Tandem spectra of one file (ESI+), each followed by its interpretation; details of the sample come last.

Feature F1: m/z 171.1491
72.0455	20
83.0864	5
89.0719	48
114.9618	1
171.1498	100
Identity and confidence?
Low-mass fragments fit 89.0719 C3H9N2O+, 83.0864 C6H11+, 72.0455 C3H6NO+. Formula: undetermined. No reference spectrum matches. Elutes at 864 s.

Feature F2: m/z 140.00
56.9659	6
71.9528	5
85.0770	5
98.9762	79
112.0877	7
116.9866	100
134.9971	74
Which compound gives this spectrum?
Likely inorganic or metal-containing ion. Estimated probability 0.80. Elutes at 866 s.

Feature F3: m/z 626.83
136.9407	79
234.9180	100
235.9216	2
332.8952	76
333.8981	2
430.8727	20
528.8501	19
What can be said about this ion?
Likely inorganic or metal-containing ion. Estimated probability 0.80. Elutes at 868 s.

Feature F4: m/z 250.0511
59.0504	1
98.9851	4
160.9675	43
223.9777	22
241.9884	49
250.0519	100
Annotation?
Likely inorganic or metal-containing ion. Estimated probability 0.80. Elutes at 868 s.

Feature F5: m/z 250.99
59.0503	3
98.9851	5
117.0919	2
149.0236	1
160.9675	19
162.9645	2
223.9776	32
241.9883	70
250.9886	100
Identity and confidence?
Likely inorganic or metal-containing ion. Estimated probability 0.80. Elutes at 868 s.

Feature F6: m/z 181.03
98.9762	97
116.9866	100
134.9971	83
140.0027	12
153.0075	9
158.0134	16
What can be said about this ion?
Reads as calcium adduct ion (CaC9H10Na+). Estimated probability 0.95. Elutes at 869 s.

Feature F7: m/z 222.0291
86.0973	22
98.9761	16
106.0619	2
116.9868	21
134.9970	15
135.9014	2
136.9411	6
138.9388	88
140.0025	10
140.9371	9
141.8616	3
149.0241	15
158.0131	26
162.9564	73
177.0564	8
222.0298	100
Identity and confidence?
Formula: undetermined. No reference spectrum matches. Elutes at 871 s.

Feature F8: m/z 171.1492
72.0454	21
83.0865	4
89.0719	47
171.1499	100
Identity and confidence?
Low-mass fragments fit 89.0719 C3H9N2O+, 83.0865 C6H11+, 72.0454 C3H6NO+. Formula: undetermined. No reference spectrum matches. Elutes at 874 s.

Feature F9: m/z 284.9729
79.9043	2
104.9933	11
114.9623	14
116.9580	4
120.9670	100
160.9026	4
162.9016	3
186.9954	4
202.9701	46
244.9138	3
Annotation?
Likely inorganic or metal-containing ion. Estimated probability 0.80. Elutes at 878 s.

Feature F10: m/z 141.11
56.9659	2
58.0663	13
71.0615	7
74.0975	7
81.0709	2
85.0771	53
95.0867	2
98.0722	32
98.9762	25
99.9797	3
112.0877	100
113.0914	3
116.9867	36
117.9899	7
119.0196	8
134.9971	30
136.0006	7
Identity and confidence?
Formula: undetermined. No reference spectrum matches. Elutes at 878 s.

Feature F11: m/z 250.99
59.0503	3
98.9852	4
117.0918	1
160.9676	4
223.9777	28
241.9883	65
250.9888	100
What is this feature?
Likely inorganic or metal-containing ion. Estimated probability 0.80. Elutes at 879 s.

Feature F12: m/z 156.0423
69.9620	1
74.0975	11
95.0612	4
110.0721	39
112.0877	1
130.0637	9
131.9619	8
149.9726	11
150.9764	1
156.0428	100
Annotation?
Formula: undetermined. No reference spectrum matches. Elutes at 879 s.

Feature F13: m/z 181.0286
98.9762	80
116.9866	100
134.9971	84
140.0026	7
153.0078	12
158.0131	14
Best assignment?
Reads as calcium adduct ion (CaC6H9N2O2+). Estimated probability 0.89. Elutes at 880 s.

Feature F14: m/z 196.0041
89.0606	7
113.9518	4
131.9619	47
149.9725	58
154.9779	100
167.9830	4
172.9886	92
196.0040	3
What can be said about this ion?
Likely inorganic or metal-containing ion. Estimated probability 0.80. Elutes at 880 s.

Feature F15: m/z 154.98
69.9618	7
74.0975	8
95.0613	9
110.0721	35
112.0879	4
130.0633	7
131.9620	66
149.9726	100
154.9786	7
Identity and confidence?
Likely inorganic or metal-containing ion. This scan alone may not settle the call. Estimated probability 0.78. Elutes at 880 s.

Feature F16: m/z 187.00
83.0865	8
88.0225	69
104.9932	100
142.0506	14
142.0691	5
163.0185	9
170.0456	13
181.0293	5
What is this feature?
Formula: undetermined. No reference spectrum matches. Elutes at 881 s.

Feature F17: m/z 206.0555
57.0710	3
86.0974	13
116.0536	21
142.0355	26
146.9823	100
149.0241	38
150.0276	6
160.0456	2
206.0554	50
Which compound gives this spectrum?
Formula: undetermined. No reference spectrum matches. Elutes at 882 s.

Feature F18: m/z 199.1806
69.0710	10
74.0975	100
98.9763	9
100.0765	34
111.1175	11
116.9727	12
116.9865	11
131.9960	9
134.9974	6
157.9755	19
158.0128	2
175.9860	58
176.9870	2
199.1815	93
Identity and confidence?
Low-mass fragments fit 111.1175 C8H15+, 100.0765 C5H10NO+, 74.0975 C4H12N+. Formula: undetermined. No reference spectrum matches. Elutes at 883 s.

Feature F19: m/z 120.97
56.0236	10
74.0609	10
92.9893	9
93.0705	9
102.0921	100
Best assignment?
Formula: undetermined. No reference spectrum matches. Elutes at 884 s.

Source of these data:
Organism: Avena barbata
Mass spectrometer: Q Exactive
Study design: Root exudates of hydroponically grown wild oat (Avena barbata) were profiled at four developmental stages. The design compares exudate metabolite profiles across growth time (3, 6, 9, 12 weeks) with four replicates each.
Preparation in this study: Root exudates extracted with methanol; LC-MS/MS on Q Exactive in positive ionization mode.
Setting: hydroponic culture
Method: positive mode, MS/MS, Q Exactive
Material: root exudate
Time: 9 weeks
Extract: methanol
Project: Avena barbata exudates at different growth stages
